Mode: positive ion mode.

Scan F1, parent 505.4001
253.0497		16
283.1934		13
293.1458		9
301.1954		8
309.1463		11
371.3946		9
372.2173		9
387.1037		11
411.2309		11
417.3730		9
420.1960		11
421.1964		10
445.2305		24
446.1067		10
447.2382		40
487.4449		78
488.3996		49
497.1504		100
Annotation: Tentative composition C30H53N2O4+. This scan alone may not settle the call. RT 1668 s.

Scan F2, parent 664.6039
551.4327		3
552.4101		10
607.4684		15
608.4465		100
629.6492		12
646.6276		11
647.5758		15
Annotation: Tentative composition C45H78NO2+. Much of the strong signal is not assigned to this ion. RT 1672 s.

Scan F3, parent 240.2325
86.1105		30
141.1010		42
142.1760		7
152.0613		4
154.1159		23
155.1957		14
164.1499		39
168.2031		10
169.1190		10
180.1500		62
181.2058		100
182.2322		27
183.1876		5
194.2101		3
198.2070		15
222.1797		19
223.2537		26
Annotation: Tentative composition C15H30NO+. This scan alone may not settle the call. RT 1673 s.

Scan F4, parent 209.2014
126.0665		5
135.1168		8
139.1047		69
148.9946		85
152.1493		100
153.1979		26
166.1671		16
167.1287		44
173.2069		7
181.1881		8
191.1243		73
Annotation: The ion is C13H25N2+. This scan alone may not settle the call. RT 1675 s.

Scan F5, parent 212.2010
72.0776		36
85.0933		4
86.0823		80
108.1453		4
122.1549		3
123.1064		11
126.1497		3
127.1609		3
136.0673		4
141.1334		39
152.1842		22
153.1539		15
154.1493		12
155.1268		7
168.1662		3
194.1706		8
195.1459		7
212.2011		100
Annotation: Tentative composition C13H26NO+. This scan alone may not settle the call. Much of the strong signal is not assigned to this ion. RT 1676 s.

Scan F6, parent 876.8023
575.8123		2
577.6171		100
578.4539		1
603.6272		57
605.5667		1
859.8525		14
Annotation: The ion is C55H106NO6+. This scan alone may not settle the call. RT 1678 s.

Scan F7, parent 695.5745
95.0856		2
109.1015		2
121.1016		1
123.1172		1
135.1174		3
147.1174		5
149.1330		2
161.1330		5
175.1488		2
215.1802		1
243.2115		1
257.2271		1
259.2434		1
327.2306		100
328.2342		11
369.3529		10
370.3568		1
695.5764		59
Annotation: Likely the lipid CE 20:4 (C47H76O2, [M+Na]+). RT 1678 s.
Fragment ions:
147.1174 C11H15+
161.1330 C12H17+
327.2306 C20H32NaO2+
369.3529 C27H45+
695.5764 C47H76NaO2+ (precursor)

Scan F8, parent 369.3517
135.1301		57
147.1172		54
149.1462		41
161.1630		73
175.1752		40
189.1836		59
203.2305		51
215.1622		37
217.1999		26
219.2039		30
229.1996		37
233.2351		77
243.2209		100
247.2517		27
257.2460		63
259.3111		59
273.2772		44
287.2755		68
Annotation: Tentative composition C27H45+. This scan alone may not settle the call. Much of the strong signal is not assigned to this ion. RT 1680 s.

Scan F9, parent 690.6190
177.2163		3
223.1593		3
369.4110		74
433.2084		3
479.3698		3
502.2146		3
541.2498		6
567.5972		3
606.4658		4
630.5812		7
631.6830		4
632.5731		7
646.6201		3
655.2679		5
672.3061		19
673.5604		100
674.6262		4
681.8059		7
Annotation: Tentative composition C47H80NO2+. This scan alone may not settle the call. RT 1687 s.

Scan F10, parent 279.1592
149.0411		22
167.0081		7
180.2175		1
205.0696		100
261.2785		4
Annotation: Tentative composition C16H23O4+. Much of the strong signal is not assigned to this ion. RT 1687 s.

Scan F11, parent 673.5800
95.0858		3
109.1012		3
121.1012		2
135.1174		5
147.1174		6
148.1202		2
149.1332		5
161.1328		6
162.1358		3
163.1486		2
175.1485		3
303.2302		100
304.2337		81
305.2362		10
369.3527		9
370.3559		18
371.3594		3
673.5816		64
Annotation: Tentative composition C45H76NaO2+. What was isolated is the M+2 isotope of that ion. RT 1703 s.

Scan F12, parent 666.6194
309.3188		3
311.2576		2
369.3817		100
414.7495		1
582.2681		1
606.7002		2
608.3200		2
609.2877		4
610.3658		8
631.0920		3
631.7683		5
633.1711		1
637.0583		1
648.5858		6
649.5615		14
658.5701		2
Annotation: Tentative composition C45H80NO2+. This scan alone may not settle the call. Much of the strong signal is not assigned to this ion. RT 1705 s.

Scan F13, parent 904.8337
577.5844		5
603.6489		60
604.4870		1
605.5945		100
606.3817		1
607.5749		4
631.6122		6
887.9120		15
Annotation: The ion is C57H110NO6+. This scan alone may not settle the call. RT 1711 s.

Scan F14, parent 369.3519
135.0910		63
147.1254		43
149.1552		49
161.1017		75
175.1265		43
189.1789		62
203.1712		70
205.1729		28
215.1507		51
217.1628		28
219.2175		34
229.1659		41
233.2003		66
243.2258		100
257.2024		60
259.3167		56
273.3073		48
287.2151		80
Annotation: The ion is C27H45+. This scan alone may not settle the call. Much of the strong signal is not assigned to this ion. RT 1721 s.

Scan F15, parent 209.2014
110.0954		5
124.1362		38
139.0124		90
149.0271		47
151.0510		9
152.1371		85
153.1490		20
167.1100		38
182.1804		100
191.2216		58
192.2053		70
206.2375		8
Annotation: The ion is C13H25N2+. This scan alone may not settle the call. RT 1724 s.

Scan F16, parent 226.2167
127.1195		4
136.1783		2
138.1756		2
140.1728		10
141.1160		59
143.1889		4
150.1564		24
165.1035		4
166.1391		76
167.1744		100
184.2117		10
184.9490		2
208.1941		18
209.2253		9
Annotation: Tentative composition C14H28NO+. This scan alone may not settle the call. RT 1725 s.

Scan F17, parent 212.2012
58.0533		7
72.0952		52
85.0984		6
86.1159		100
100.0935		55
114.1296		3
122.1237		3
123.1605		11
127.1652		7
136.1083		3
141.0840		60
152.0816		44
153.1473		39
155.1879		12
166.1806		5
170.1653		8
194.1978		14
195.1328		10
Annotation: Tentative composition C13H26NO+. Much of the strong signal is not assigned to this ion. RT 1729 s.

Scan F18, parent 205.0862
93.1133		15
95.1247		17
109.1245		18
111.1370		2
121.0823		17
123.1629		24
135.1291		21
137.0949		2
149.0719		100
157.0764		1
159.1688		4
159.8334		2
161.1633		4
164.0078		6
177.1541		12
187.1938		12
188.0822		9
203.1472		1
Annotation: The ion is C12H13O3+. This scan alone may not settle the call. Much of the strong signal is not assigned to this ion. RT 1733 s.

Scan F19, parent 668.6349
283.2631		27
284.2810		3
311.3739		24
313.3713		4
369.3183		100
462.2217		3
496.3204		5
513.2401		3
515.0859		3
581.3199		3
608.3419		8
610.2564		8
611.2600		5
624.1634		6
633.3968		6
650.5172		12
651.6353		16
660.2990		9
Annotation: Tentative composition C45H82NO2+. This scan alone may not settle the call. RT 1736 s.

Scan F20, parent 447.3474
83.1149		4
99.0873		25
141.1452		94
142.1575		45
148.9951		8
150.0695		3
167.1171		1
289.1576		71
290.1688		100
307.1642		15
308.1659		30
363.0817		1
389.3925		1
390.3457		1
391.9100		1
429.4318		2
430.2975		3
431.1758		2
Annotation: Tentative composition C28H47O4+. This scan alone may not settle the call. Much of the strong signal is not assigned to this ion. RT 1743 s.

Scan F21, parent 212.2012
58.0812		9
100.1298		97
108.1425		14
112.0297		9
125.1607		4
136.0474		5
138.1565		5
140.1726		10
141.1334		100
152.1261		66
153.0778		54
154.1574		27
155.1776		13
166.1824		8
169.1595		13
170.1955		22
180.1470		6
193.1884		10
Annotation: Tentative composition C13H26NO+. RT 1753 s.

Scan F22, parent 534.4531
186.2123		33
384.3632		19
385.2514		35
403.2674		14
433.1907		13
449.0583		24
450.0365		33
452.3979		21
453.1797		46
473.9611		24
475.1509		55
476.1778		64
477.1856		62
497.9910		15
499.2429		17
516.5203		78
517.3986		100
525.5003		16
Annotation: Tentative composition C33H60NO4+. This scan alone may not settle the call. RT 1757 s.

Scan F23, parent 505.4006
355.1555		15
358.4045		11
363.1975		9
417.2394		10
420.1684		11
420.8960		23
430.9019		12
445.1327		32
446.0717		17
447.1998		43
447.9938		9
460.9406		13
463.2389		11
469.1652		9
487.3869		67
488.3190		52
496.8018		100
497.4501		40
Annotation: Tentative composition C30H53N2O4+. This scan alone may not settle the call. RT 1761 s.

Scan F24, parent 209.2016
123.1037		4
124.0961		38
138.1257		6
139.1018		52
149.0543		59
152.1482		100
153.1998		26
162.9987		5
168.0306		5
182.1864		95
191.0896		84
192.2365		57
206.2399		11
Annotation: Likely siloxane background ion. This scan alone may not settle the call. RT 1762 s.

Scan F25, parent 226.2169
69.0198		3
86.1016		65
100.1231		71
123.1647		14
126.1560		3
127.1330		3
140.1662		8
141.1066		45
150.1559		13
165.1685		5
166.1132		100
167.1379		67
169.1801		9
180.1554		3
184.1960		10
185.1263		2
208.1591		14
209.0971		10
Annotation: Tentative composition C14H28NO+. This scan alone may not settle the call. Much of the strong signal is not assigned to this ion. RT 1776 s.

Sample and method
Mass spectrometer: LTQ Velos ETD
Study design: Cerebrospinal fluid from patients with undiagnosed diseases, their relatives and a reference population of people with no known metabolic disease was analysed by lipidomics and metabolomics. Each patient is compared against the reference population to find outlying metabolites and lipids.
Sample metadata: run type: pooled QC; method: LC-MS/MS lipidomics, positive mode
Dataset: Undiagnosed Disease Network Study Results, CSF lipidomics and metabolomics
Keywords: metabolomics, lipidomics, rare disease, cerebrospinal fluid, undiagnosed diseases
